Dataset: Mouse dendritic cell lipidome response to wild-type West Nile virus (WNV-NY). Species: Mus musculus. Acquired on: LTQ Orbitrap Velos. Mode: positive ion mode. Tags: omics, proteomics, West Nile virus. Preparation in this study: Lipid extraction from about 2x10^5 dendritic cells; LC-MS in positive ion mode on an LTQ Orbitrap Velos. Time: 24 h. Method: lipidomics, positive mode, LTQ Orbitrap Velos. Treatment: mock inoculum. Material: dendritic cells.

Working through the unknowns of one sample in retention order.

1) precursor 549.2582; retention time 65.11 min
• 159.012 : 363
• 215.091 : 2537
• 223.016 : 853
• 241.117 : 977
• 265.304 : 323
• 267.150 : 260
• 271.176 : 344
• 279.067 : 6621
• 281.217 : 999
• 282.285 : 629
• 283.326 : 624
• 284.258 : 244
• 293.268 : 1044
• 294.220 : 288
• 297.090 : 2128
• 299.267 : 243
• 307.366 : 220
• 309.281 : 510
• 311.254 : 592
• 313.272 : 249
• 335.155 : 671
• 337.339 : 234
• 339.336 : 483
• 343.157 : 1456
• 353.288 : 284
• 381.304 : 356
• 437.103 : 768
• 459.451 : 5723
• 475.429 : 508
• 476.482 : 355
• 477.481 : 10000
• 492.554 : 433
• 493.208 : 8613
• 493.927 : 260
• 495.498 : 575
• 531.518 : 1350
Best ion formula, uncertain: C29H43O6P2+. A better scan would help confirm this.

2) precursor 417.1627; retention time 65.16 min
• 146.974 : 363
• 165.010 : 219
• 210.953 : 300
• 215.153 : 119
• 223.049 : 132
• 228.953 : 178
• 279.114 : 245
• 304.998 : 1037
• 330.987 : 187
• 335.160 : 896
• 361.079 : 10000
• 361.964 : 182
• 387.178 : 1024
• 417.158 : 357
Composition C19H31O6P2+; not identified further. A better scan would help confirm this. Some main peaks are unassigned, so the spectrum may be mixed.

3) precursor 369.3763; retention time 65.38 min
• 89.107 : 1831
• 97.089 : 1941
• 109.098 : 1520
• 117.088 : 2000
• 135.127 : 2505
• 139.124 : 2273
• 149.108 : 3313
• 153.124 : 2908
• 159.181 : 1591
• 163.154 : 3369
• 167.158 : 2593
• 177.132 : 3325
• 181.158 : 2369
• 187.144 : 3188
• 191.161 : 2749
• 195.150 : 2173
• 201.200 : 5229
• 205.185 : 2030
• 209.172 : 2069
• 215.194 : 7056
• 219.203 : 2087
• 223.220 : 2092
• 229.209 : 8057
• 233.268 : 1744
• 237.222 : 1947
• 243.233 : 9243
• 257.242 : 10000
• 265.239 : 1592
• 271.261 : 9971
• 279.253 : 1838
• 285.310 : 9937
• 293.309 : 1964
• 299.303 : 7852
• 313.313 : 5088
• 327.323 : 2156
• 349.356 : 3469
Best ion formula, uncertain: C24H49O2+. A better scan would help confirm this. Some main peaks are unassigned, so the spectrum may be mixed.

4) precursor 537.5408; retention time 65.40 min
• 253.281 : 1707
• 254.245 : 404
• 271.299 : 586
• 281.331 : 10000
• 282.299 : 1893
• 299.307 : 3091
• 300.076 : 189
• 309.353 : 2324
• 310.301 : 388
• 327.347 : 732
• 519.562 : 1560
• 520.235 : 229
Composition C34H69N2O2+; not identified further. A better scan would help confirm this. Some main peaks are unassigned, so the spectrum may be mixed.

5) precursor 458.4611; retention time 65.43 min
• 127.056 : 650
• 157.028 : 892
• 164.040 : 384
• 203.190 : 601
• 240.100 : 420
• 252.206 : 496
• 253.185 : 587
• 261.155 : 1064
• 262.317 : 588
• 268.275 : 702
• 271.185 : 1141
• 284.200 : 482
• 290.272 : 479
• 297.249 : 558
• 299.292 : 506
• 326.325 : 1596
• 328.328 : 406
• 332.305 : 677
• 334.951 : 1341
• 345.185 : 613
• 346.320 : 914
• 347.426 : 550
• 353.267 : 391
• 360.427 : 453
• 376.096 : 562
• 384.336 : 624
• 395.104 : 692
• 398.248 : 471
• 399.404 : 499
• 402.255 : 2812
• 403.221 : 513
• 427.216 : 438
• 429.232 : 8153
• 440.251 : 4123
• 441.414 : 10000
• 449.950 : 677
Best ion formula, uncertain: C28H60NO3+.

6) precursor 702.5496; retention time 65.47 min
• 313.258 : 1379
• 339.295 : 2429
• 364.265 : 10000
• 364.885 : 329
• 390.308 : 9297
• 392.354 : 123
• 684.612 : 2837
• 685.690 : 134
C39H77NO7P+; most likely C39H76NO7P as [M+H]+. No structure assigned.

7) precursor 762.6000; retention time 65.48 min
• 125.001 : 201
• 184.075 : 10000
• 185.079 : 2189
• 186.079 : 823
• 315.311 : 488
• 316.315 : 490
Likely the lipid PC 34:1 (C42H82NO8P, [M+H]+). What was isolated is the M+2 isotope of that ion.

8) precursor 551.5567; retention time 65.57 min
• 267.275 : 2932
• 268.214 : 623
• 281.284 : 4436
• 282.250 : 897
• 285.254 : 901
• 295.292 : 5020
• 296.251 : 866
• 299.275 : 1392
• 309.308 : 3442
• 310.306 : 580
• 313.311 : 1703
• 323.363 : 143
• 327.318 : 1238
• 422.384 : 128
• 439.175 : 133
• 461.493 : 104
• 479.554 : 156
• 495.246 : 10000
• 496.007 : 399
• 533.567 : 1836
Composition C35H71N2O2+; not identified further. A better scan would help confirm this. Some main peaks are unassigned, so the spectrum may be mixed.

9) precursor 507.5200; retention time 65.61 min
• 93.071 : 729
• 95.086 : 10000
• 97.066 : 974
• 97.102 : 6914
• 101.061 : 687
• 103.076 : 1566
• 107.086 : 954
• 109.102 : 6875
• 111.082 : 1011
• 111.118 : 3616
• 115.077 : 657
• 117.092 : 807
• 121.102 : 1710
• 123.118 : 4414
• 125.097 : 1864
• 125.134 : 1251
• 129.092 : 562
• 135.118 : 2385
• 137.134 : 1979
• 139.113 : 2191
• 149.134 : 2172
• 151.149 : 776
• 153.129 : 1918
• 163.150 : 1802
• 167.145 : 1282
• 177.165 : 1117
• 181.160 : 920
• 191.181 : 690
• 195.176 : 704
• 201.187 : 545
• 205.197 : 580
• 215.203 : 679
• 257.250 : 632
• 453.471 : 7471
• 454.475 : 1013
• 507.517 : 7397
Best ion formula, uncertain: C34H67O2+.
Peaks: m/z 93.071 C7H9+ | m/z 95.086 C7H11+ | m/z 97.066 C6H9O+ | m/z 97.102 C7H13+ | m/z 101.061 C5H9O2+ | m/z 103.076 C5H11O2+ | m/z 107.086 C8H11+ | m/z 109.102 C8H13+ | m/z 111.082 C7H11O+ | m/z 111.118 C8H15+ | m/z 115.077 C6H11O2+ | m/z 117.092 C6H13O2+ | m/z 121.102 C9H13+ | m/z 123.118 C9H15+ | m/z 125.097 C8H13O+ | m/z 125.134 C9H17+ | m/z 129.092 C7H13O2+ | m/z 135.118 C10H15+ | m/z 137.134 C10H17+ | m/z 139.113 C9H15O+ | m/z 149.134 C11H17+ | m/z 151.149 C11H19+ | m/z 153.129 C10H17O+ | m/z 163.150 C12H19+ | m/z 167.145 C11H19O+ | m/z 177.165 C13H21+ | m/z 181.160 C12H21O+ | m/z 191.181 C14H23+ | m/z 195.176 C13H23O+ | m/z 201.187 C12H25O2+ | m/z 205.197 C15H25+ | m/z 215.203 C13H27O2+ | m/z 257.250 C16H33O2+ | m/z 453.471 C30H61O2+ | m/z 507.517 precursor

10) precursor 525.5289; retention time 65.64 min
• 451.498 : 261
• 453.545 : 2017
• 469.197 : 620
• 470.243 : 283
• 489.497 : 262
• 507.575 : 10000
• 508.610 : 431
Reads as inorganic or metal-containing ion.

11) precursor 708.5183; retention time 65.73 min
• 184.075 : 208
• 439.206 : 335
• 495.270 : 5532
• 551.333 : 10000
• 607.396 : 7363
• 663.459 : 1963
Neutral losses: C2H7N to 663.459. Ranked ion formulas (unconfirmed): C44H71NO4P+ 0.17. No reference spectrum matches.

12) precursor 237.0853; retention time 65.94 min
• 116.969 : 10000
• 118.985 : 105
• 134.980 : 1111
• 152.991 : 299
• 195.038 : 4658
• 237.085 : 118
Likely calcium adduct ion: CaC8H21O3S+.

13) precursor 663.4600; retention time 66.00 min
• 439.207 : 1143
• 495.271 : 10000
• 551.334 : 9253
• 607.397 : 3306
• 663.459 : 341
[M+H]+ of C42H63O4P, probably Tris(2,4-di-tert-butylphenyl)phosphate, CC(C)(C)c1ccc(OP(=O)(Oc2ccc(C(C)(C)C)cc2C(C)(C)C)Oc2ccc(C(C)(C)C)cc2C(C)(C)C)c(C(C)(C)C)c1.
Structure candidates for C42H63O4P [M+H]+, most likely first: 0.80 Tris(2,4-di-tert-butylphenyl)phosphate, CC(C)(C)c1ccc(OP(=O)(Oc2ccc(C(C)(C)C)cc2C(C)(C)C)Oc2ccc(C(C)(C)C)cc2C(C)(C)C)c(C(C)(C)C)c1 | 0.04 tris(3,5-ditert-butylphenyl) phosphate, CC(C)(C)c1cc(OP(=O)(Oc2cc(C(C)(C)C)cc(C(C)(C)C)c2)Oc2cc(C(C)(C)C)cc(C(C)(C)C)c2)cc(C(C)(C)C)c1 | 0.16 something else
Peaks: m/z 439.207 C26H32O4P+ | m/z 495.271 C30H40O4P+ | m/z 551.334 C34H48O4P+ | m/z 607.397 C38H56O4P+ | m/z 663.459 precursor

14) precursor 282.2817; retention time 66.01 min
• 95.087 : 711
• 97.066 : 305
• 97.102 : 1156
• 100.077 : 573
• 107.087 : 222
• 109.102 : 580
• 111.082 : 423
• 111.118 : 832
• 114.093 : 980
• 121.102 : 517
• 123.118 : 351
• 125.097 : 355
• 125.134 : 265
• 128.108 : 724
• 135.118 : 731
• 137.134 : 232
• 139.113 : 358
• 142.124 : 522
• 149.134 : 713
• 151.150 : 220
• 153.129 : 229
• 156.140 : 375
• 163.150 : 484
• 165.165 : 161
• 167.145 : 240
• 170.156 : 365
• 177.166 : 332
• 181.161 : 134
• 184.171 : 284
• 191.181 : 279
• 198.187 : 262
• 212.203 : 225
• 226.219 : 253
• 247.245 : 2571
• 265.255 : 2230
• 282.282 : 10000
A weak lead: FA 18:1 amide, C18H35NO, [M+H]+.
Peaks: m/z 95.087 C7H11+ | m/z 97.066 C6H9O+ | m/z 97.102 C7H13+ | m/z 100.077 C5H10NO+ | m/z 107.087 C8H11+ | m/z 109.102 C8H13+ | m/z 111.082 C7H11O+ | m/z 111.118 C8H15+ | m/z 114.093 C6H12NO+ | m/z 121.102 C9H13+ | m/z 123.118 C9H15+ | m/z 125.097 C8H13O+ | m/z 125.134 C9H17+ | m/z 128.108 C7H14NO+ | m/z 135.118 C10H15+ | m/z 137.134 C10H17+ | m/z 139.113 C9H15O+ | m/z 142.124 C8H16NO+ | m/z 149.134 C11H17+ | m/z 151.150 C11H19+ | m/z 153.129 C10H17O+ | m/z 156.140 C9H18NO+ | m/z 165.165 C12H21+ | m/z 167.145 C11H19O+ | m/z 170.156 C10H20NO+ | m/z 181.161 C12H21O+ | m/z 184.171 C11H22NO+ | m/z 198.187 C12H24NO+ | m/z 212.203 C13H26NO+ | m/z 226.219 C14H28NO+ | m/z 247.245 C18H31+ | m/z 265.255 C18H33O+ | m/z 282.282 precursor

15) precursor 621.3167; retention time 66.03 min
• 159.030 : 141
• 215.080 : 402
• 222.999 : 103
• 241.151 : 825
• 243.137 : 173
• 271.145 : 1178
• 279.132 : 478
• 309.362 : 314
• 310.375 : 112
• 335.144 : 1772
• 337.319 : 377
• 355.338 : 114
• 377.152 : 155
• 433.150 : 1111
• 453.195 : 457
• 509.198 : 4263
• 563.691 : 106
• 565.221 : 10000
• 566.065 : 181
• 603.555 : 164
Composition C33H51O7P2+; not identified further. A better scan would help confirm this. Some main peaks are unassigned, so the spectrum may be mixed.
